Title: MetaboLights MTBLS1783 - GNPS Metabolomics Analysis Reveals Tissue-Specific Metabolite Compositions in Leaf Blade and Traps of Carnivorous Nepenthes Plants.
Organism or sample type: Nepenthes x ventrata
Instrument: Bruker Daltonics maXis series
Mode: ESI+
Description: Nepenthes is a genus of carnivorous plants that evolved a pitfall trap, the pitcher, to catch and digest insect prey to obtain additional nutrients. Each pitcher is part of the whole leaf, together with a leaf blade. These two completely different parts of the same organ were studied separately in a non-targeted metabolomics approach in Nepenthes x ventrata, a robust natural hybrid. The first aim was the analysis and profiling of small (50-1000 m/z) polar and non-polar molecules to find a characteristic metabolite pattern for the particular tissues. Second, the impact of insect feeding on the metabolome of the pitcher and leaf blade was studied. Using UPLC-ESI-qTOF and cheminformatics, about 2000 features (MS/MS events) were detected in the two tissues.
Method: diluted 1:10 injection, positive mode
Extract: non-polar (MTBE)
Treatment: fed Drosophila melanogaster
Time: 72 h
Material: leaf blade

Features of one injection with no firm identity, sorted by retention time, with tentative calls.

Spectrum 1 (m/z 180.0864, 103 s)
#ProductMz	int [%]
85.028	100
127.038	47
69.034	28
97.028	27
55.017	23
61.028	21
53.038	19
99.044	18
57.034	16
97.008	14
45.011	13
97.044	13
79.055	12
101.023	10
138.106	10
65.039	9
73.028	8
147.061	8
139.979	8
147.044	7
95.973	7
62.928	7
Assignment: Peaks explained: 127.038 C6H7O3+, 85.028 C4H5O2+, 69.034 C4H5O+. [M+NH4]+ of C6H10O5; a weak lead is 1,6-anhydro-b-glucose, OC1C2COC(O2)C(O)C1O or something close to it. Estimated probability 0.58.
Ranked candidates for C6H10O5 [M+NH4]+: 1,6-anhydro-b-glucose, OC1C2COC(O2)C(O)C1O (58%) | other (42%)

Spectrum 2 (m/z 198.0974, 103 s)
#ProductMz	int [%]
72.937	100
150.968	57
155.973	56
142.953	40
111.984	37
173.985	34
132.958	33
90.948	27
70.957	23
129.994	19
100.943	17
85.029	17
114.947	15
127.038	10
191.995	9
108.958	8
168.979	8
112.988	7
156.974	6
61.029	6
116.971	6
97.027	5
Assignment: Reads as inorganic or metal-containing ion. Estimated probability 0.80.

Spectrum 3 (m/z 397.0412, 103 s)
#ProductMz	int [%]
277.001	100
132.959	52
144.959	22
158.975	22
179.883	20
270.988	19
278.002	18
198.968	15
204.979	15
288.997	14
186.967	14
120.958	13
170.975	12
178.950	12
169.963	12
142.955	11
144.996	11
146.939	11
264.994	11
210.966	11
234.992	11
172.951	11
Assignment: Reads as inorganic or metal-containing ion. Estimated probability 0.65.

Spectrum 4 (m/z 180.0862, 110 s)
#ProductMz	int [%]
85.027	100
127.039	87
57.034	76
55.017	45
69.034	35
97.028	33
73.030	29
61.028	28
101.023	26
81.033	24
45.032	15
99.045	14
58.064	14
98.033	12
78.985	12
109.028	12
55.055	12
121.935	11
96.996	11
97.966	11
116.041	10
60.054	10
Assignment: Peaks explained: 127.039 C6H7O3+, 57.034 C3H5O+. Composition C6H14NO5+; not identified further. Estimated probability 1.00.

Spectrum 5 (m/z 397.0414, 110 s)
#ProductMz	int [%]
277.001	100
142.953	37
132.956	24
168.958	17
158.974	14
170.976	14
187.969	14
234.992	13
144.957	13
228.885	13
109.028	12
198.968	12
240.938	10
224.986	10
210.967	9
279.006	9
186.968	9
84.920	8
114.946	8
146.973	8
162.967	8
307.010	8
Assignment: Reads as inorganic or metal-containing ion. Estimated probability 0.65.

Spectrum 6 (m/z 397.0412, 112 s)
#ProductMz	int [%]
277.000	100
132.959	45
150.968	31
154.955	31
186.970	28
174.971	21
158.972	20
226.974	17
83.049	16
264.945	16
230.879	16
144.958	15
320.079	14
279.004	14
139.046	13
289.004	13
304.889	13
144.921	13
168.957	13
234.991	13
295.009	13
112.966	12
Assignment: Reads as inorganic or metal-containing ion. Estimated probability 0.65.

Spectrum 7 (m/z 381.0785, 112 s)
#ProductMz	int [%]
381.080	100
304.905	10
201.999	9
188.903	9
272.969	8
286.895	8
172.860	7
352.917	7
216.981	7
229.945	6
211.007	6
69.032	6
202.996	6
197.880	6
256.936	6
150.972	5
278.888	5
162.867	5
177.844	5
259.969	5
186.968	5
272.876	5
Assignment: Reads as inorganic or metal-containing ion. Estimated probability 0.65.

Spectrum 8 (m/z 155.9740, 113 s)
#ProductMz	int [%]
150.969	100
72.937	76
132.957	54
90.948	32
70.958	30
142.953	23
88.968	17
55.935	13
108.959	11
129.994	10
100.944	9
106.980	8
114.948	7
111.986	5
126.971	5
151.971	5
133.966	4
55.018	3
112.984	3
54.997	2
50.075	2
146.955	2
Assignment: Reads as inorganic or metal-containing ion. Estimated probability 0.80.

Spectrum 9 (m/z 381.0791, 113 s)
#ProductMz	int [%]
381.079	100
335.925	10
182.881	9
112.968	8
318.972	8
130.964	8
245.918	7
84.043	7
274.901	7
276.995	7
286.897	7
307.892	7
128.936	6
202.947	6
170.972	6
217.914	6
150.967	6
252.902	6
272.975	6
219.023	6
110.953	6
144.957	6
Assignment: Reads as inorganic or metal-containing ion. Estimated probability 0.65.

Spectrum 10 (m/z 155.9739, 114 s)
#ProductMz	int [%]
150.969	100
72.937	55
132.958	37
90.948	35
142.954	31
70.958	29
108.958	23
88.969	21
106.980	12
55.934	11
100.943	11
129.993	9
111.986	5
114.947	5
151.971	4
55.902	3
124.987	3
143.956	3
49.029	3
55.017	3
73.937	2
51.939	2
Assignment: Reads as inorganic or metal-containing ion. Estimated probability 0.80.

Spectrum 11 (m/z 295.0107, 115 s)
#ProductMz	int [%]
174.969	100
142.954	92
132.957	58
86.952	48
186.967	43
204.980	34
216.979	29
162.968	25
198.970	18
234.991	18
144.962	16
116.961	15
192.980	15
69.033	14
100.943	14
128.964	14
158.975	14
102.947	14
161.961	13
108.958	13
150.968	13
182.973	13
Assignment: Reads as inorganic or metal-containing ion. Estimated probability 0.80.

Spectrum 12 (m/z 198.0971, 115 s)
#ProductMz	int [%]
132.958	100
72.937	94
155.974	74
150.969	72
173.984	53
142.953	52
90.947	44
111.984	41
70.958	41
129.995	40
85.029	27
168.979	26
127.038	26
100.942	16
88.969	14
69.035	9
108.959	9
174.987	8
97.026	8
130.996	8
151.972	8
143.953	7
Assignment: Reads as inorganic or metal-containing ion. Estimated probability 0.80.

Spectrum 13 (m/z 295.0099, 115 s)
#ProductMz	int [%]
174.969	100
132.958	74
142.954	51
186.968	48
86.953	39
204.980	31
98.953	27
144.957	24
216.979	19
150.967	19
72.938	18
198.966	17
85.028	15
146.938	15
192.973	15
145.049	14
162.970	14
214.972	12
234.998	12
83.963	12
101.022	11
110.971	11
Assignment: Reads as inorganic or metal-containing ion. Estimated probability 0.80.

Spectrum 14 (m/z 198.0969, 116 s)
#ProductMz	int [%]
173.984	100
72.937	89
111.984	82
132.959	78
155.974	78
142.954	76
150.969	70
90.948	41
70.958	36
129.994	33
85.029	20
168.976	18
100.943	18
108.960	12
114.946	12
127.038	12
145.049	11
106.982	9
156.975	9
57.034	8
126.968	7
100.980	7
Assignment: Reads as inorganic or metal-containing ion. Estimated probability 0.80.

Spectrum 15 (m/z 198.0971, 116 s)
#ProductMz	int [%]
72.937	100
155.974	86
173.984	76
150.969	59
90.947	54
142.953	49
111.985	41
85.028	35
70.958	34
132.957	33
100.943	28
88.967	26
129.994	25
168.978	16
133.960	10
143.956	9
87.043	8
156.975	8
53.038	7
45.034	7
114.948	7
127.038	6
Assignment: Reads as inorganic or metal-containing ion. Estimated probability 0.80.

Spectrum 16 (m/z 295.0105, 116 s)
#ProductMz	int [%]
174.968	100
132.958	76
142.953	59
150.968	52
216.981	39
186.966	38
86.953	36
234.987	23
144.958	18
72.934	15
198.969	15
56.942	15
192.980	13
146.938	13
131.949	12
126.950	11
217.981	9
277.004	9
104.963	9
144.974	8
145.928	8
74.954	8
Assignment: Reads as inorganic or metal-containing ion. Estimated probability 0.80.

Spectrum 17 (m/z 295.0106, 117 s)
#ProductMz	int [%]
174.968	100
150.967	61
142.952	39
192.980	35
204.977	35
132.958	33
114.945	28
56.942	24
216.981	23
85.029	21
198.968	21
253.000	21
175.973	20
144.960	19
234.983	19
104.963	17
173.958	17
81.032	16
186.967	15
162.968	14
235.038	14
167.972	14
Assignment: Reads as inorganic or metal-containing ion. Estimated probability 0.80.

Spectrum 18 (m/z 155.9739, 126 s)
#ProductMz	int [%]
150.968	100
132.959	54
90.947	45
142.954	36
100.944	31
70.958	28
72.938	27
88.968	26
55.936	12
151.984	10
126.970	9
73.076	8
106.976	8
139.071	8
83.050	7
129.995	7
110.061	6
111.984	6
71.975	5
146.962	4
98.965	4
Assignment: Reads as inorganic or metal-containing ion. Estimated probability 0.80.

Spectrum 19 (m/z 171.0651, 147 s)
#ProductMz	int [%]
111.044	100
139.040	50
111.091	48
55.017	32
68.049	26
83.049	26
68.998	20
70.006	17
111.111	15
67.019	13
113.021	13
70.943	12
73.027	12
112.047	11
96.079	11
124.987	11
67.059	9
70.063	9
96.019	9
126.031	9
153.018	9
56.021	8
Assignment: Mass differences fit CH4O to 139.040, C2H4O2 to 111.044. Fragment formulas: 139.040 C7H7O3+, 111.044 C6H7O2+, 83.049 C5H7O+, 68.998 C3HO2+, 55.017 C3H3O+. Likely formula C8H10O4 ([M+H]+, ion C8H11O4+). Estimated probability 0.82.

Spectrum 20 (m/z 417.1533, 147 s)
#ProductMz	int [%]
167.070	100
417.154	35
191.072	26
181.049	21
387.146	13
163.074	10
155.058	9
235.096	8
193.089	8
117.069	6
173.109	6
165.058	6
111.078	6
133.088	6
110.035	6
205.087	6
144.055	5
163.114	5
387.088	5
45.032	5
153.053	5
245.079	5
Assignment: Composition C22H25O8+; not identified further. A better scan would help confirm this. Estimated probability 0.97.
Ranked candidates for C22H26O9 [M+H-H2O]+: Ciwujiatone, COc1cc(C(=O)C2COC(c3cc(OC)c(O)c(OC)c3)C2CO)cc(OC)c1O (30%) | other (70%)

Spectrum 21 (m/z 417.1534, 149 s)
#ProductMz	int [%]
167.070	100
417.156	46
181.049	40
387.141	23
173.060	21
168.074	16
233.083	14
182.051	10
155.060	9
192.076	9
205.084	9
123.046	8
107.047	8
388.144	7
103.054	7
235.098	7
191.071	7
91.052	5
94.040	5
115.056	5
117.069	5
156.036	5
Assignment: Composition C22H25O8+; not identified further. A better scan would help confirm this. Estimated probability 0.97.
Ranked candidates for C22H26O9 [M+H-H2O]+: Ciwujiatone, COc1cc(C(=O)C2COC(c3cc(OC)c(O)c(OC)c3)C2CO)cc(OC)c1O (30%) | other (70%)

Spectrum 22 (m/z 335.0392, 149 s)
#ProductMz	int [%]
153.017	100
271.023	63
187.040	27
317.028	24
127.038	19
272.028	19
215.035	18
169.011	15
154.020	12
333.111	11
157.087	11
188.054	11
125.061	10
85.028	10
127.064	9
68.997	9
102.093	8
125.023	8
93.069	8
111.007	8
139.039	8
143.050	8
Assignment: Mass differences fit H2O to 317.028, CH2O2 + H2O to 271.023. Fragment formulas: 317.028 C15H9O8+, 215.035 C12H7O4+, 153.017 C7H5O4+, 85.028 C4H5O2+. Best ion formula, uncertain: C15H11O9+. Estimated probability 0.87.
Ranked candidates for C15H10O9 [M+H]+: Hibiscetin, O=c1c(O)c(-c2cc(O)c(O)c(O)c2)oc2c(O)c(O)cc(O)c12 (14%) | O=C(O)CC1OC(=O)C=C1c1oc2cc(O)cc(O)c2c(=O)c1O (6%) | 3,5,6,7,2',3',4'-Heptahydroxyflavone, O=c1c(O)c(-c2ccc(O)c(O)c2O)oc2cc(O)c(O)c(O)c12 (5%) | other (75%)
